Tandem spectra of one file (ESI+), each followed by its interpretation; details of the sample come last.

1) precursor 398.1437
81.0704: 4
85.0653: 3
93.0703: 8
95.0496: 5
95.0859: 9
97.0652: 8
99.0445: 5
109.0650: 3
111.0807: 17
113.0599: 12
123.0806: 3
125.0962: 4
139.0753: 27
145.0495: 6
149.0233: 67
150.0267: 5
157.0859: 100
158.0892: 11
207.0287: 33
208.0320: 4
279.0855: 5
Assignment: Best ion formula, uncertain: C18H24NO9+. A better scan would help confirm this. Confidence 0.75. Eluted at 186 s.

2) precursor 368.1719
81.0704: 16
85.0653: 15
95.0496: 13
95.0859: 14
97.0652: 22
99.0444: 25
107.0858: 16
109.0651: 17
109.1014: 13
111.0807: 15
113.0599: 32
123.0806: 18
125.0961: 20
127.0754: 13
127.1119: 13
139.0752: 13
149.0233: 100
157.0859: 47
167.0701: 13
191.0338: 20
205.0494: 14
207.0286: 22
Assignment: Best ion formula, uncertain: C18H26NO7+. Confidence 0.65. Eluted at 191 s.

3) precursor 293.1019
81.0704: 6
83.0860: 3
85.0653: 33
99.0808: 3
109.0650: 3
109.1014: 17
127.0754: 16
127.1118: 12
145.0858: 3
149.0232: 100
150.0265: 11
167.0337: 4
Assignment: C15H17O6+; most likely C15H16O6 as [M+H]+. No structure assigned. Confidence 0.84. Eluted at 186 s.

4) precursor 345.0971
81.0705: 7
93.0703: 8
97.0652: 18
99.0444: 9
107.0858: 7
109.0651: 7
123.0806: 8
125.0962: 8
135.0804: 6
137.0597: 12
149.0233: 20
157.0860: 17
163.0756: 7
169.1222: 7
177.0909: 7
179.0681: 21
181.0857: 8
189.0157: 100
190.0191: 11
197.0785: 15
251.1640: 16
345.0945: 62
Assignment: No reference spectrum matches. Formula: undetermined. Fragments with one fitting formula: 157.0860 C8H13O3+, 107.0858 C8H11+, 99.0444 C5H7O2+, 97.0652 C6H9O+, 93.0703 C7H9+. Eluted at 190 s.

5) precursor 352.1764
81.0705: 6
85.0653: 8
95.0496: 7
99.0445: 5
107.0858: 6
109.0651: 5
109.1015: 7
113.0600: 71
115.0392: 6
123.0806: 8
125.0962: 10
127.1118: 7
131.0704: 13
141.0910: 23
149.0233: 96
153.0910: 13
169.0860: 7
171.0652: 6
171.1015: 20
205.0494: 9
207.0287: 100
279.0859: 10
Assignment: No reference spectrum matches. Candidate ion formulas, none certain: C18H26NO6+ (100% of fragment height). Fragments with one fitting formula: 171.1015 C9H15O3+, 141.0910 C8H13O2+, 131.0704 C6H11O3+, 113.0600 C6H9O2+, 85.0653 C5H9O+. Eluted at 188 s.

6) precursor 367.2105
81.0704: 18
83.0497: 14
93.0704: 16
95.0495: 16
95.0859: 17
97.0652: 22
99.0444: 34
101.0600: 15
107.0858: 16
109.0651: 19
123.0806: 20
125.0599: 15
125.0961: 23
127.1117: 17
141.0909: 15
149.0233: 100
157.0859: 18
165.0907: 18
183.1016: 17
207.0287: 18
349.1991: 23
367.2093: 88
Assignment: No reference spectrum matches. Candidate ion formulas, none certain: C20H31O6+ (90% of fragment height). Neutral losses: H2O to 349.1991. Fragments with one fitting formula: 157.0859 C8H13O3+, 109.0651 C7H9O+, 99.0444 C5H7O2+, 97.0652 C6H9O+, 81.0704 C6H9+. Eluted at 189 s.

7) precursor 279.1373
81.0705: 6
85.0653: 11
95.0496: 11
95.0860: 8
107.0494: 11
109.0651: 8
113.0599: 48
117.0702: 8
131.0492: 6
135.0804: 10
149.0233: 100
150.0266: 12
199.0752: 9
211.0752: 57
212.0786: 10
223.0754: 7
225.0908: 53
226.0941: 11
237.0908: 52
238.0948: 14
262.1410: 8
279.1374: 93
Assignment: C19H19O2+; most likely C19H18O2 as [M+H]+. No structure assigned. A better scan would help confirm this. Confidence 0.82. Eluted at 187 s.
Ranked candidates for C19H18O2 [M+H]+: 0.33 Oc1ccc2cc1Oc1ccc(cc1)CCC=CC=CC2; 0.03 Oc1ccc2cc1-c1cc(ccc1O)CCC=CC=CC2; 0.64 none of these

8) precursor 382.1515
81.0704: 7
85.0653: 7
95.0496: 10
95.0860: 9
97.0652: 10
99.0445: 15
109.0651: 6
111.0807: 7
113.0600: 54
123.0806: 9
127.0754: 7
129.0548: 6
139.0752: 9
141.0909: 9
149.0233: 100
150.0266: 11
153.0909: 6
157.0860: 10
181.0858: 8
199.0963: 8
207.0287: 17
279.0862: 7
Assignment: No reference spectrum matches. Formula: undetermined. Fragments with one fitting formula: 157.0860 C8H13O3+, 113.0600 C6H9O2+, 99.0445 C5H7O2+, 97.0652 C6H9O+, 95.0496 C6H7O+. Eluted at 186 s.

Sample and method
Source given for the study: Bike
Acquired on: Q Exactive
Preparation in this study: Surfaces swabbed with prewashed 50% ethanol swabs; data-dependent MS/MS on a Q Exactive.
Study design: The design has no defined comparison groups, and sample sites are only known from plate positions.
Material: swab of bike, helmet or lock surface
Extract: 50% ethanol swab
Setting: bike and helmet surfaces
Title: Wide MS Course Human Habitat Group 1
